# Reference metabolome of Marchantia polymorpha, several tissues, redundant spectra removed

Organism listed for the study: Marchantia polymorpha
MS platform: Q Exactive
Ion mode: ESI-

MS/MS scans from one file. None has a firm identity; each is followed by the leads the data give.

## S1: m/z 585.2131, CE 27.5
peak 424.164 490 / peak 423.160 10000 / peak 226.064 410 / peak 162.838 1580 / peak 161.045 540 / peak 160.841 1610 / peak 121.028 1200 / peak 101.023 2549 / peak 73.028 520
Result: Ion C34H33O9-, likely [M-H]- of C34H34O9; structure open. (p = 0.88).
Assigned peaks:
  423.160: C28H23O4-

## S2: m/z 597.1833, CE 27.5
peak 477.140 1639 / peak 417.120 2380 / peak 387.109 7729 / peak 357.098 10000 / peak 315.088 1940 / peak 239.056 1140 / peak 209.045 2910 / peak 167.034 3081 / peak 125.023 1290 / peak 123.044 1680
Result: [M-H]- of C27H34O15; best candidate, uncertain: Phloretin + C-Hex, C-Hex, O=C(CCc1ccc(O)cc1)c1c(O)c(C2OC(CO)C(O)C(O)C2O)c(O)c(C2OC(CO)C(O)C(O)C2O)c1O. (p = 0.53).
Chance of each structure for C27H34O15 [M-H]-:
  Phloretin + C-Hex, C-Hex, O=C(CCc1ccc(O)cc1)c1c(O)c(C2OC(CO)C(O)C(O)C2O)c(O)c(C2OC(CO)C(O)C(O)C2O)c1O: 0.53
  other: 0.47
Assigned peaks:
  239.056: C11H11O6-
  315.088: C17H15O6-
  357.098: C19H17O7-
  387.109: C20H19O8-
  417.120: C21H21O9-
  477.140: C23H25O11-

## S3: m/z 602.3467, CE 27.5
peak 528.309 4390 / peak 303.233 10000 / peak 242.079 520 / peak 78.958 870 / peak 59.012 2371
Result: Probably LPC 20:4, C28H50NO7P, as [M+CH3COO]-. (p = 0.81).
Assigned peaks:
  303.233: C20H31O2-

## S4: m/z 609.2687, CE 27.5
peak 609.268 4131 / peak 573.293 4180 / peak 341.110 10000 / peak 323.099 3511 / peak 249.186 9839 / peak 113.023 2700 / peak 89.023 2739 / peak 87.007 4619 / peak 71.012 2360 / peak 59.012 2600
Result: Neutral losses: HCl to 573.293.

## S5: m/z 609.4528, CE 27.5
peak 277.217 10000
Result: Tentative composition C39H61O5-.
Assigned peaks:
  277.217: C18H29O2-

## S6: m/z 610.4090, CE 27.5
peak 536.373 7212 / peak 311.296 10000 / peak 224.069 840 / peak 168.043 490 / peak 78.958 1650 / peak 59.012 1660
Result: Probably LPC 20:0, C28H58NO7P, as [M+CH3COO]-. (p = 0.84).
Assigned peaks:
  168.043: C4H11NO4P-
  224.069: C7H15NO5P-
  311.296: C20H39O2-
  536.373: C27H55NO7P-

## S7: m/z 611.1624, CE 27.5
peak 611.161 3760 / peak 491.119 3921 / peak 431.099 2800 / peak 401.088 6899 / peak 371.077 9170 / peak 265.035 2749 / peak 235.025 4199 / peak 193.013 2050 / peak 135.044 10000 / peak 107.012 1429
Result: Ion C27H31O16-, likely [M-H]- of C27H32O16; structure open. (p = 1.00).
Chance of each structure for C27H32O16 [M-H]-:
  O=C(CC(=O)c1c(O)c(C2OC(CO)C(O)C(O)C2O)c(O)c(C2OC(CO)C(O)C(O)C2O)c1O)c1ccc(O)cc1: 0.08
  O=C1CC(c2ccc(O)c(O)c2)Oc2c1c(O)c(C1OC(CO)C(O)C(O)C1O)c(O)c2C1OC(CO)C(O)C(O)C1O (in silico): 0.06
  O=C1CC(O)(c2ccc(O)cc2)Oc2c1c(O)c(C1OC(CO)C(O)C(O)C1O)c(O)c2C1OC(CO)C(O)C(O)C1O: 0.05
  other: 0.81
Assigned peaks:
  235.025: C11H7O6-
  265.035: C12H9O7-
  371.077: C19H15O8-
  401.088: C20H17O9-
  431.099: C21H19O10-
  611.161: C27H31O16- precursor

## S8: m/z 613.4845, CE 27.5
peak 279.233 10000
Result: Ion C39H65O5-, likely [M-H]- of C39H66O5; structure open. Likely class: Glycerolipids. (p = 0.72).
Assigned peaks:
  279.233: C18H31O2-

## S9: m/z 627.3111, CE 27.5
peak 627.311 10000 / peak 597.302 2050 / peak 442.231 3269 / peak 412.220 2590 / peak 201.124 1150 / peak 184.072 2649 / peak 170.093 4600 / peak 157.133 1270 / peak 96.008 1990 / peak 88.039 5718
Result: Neutral losses: CH2O to 597.302.

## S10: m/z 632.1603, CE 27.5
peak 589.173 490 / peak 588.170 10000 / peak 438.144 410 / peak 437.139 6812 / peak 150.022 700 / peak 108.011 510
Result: Not annotated.

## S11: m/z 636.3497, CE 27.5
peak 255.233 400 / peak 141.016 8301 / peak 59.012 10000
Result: Candidate ion formulas, none certain: C32H50N3O10- (100% of fragment height).

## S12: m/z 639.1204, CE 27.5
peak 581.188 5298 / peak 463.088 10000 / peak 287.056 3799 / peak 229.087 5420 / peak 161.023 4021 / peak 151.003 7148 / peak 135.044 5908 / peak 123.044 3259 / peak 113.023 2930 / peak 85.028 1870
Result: Ion C27H27O18-, likely [M-H]- of C27H28O18; structure open.

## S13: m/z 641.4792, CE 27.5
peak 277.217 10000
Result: Tentative composition C40H65O6-. (p = 0.79).
Assigned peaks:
  277.217: C18H29O2-

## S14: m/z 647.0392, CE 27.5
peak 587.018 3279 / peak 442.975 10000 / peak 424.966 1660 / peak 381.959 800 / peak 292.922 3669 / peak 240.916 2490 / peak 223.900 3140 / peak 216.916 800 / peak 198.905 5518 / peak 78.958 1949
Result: Likely inorganic or metal-containing ion. (p = 0.80)

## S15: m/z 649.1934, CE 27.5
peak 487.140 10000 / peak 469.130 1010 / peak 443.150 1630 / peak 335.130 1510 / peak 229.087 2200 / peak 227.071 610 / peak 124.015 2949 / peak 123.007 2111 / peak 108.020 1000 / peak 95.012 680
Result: Tentative composition C34H33O13-. (p = 0.60).
Assigned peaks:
  335.130: C21H19O4-
  443.150: C27H23O6-
  469.130: C28H21O7-
  487.140: C28H23O8-

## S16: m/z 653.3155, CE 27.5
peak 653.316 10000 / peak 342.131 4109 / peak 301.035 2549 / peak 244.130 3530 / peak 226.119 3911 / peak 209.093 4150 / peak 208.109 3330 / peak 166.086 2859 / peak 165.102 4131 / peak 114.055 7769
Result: No annotation.

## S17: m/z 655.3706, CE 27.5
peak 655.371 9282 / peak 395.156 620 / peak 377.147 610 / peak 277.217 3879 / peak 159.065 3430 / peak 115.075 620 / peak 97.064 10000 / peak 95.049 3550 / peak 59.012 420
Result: Candidate ion formulas, none certain: C35H51N4O8- (88% of fragment height).

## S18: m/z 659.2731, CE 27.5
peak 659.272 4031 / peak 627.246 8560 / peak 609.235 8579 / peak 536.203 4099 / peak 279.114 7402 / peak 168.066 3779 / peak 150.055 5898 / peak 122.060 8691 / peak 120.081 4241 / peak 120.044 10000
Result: Tentative composition C35H39N4O9-. (p = 0.59).
Assigned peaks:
  120.044: C5H4N4-•
  122.060: C5H6N4-•
  150.055: C6H6N4O-•
  168.066: C6H8N4O2-•
  279.114: C17H15N2O2-
  609.235: C34H33N4O7-
  627.246: C34H35N4O8-
  659.272: C35H39N4O9- precursor

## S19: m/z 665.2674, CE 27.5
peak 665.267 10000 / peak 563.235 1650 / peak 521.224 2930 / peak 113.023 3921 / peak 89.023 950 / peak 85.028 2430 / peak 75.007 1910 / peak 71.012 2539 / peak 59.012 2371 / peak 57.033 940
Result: Ion formula C29H45O17-; adduct and structure open.

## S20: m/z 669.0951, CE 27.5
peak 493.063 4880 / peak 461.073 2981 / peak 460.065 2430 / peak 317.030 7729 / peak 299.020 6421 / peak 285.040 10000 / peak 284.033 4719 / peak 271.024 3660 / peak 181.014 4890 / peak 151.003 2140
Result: Tentative composition C27H25O20-. (p = 0.79).
Assigned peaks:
  284.033: C15H8O6-•
  285.040: C15H9O6-
  317.030: C15H9O8-
  460.065: C21H16O12-•
  461.073: C21H17O12-
  493.063: C21H17O14-

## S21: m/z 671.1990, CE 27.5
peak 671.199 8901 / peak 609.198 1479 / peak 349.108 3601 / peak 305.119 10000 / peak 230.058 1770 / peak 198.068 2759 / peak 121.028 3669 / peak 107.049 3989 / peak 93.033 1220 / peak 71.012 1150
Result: Candidate ion formulas, none certain: C34H31N4O11- (98% of fragment height).

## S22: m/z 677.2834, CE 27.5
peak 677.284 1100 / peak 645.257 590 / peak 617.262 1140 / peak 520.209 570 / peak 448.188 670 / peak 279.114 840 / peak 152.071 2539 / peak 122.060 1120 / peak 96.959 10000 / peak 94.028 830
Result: Unknown.

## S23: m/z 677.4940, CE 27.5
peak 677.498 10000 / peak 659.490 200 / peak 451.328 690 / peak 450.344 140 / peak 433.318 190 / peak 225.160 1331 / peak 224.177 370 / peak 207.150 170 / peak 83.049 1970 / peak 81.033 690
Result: Tentative composition C36H65N6O6-. (p = 0.81).
Assigned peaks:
  81.033: C3H3N3-•
  207.150: C12H19N2O-
  224.177: C12H22N3O-
  225.160: C10H19N5O-•
  433.318: C24H41N4O3-
  659.490: C36H63N6O5-
  677.498: C36H65N6O6- precursor

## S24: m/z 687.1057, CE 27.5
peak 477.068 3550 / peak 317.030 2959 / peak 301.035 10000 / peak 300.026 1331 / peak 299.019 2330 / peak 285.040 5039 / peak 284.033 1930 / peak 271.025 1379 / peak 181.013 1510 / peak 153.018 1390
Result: Tentative composition C27H27O21-. (p = 0.83).
Assigned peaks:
  284.033: C15H8O6-•
  285.040: C15H9O6-
  301.035: C15H9O7-
  317.030: C15H9O8-
  477.068: C21H17O13-

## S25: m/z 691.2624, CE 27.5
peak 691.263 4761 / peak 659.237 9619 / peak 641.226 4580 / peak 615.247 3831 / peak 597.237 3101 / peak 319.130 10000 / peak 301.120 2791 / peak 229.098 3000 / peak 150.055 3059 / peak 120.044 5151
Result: Neutral losses: CH4O to 659.237.

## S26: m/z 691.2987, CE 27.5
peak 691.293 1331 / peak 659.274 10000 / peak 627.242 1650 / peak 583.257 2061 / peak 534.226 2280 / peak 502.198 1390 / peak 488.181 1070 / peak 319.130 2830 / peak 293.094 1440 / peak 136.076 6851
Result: Ion C36H43N4O10-, likely [M-H]- of C36H44N4O10; structure open. (p = 0.89).
Assigned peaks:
  136.076: C6H8N4-•
  293.094: C17H13N2O3-
  319.130: C16H19N2O5-
  488.181: C24H28N2O9-•
  502.198: C28H28N3O6-
  534.226: C29H32N3O7-
  659.274: C35H39N4O9-
  691.293: C36H43N4O10- precursor

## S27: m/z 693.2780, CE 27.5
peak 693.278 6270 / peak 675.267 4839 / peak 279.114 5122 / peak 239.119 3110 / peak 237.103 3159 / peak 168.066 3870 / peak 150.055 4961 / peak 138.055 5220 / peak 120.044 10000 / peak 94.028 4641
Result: Unassigned.

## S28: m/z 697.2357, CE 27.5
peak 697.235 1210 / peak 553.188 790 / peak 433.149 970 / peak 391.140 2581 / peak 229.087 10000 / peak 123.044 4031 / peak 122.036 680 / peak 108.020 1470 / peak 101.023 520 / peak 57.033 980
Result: Fragments with one fitting formula: 122.036 C5H4N3O-, 108.020 C4H2N3O-.

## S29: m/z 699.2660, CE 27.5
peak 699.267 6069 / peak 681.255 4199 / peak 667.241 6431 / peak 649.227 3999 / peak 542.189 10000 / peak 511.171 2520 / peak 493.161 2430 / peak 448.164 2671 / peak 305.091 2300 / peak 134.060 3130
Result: Neutral losses: CH4O to 667.241.

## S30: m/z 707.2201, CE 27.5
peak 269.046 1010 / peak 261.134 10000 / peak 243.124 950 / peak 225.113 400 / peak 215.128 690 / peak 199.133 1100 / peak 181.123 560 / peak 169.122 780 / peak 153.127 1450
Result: Candidate ion formulas, none certain: C34H35N4O13- (98% of fragment height).

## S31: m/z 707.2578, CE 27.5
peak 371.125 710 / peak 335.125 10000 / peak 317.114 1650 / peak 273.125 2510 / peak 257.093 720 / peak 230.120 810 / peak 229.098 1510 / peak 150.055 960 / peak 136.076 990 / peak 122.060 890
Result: Candidate ion formulas, none certain: C36H43N4O7S2- (100% of fragment height).

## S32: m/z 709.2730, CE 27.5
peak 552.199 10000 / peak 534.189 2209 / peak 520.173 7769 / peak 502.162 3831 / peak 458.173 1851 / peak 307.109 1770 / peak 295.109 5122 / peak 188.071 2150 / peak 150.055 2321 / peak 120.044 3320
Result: Candidate ion formulas, none certain: C35H41N4O12- (96% of fragment height).

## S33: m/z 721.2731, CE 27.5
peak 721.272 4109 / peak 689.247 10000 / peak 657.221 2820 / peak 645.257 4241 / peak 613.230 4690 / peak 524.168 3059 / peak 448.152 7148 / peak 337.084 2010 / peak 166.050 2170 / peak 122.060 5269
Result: Neutral losses: CH4O to 689.247.

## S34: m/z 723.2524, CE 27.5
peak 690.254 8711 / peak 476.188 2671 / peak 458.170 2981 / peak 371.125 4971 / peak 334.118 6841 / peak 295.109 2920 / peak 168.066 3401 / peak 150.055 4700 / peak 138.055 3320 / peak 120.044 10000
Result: No confident match or formula.
